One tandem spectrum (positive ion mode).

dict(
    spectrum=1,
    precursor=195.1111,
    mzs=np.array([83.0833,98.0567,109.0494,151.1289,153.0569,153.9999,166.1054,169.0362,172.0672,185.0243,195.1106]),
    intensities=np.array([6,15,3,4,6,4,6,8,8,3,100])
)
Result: The ion is C10H15N2O2+. This scan alone may not settle the call. Eluted at 55 s.

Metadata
Source given for the study: Homo sapiens
MS platform: maXis
Extract: SPE, 100% methanol elution
Medium: brain heart infusion broth
Setting: anaerobic
Material: culture supernatant
Method: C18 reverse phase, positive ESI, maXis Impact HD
Strain: Capnocytophaga sputigena CC21 001D
Dataset: HMP cultures full set
Keywords: bacteria, cultures, gut
Accession: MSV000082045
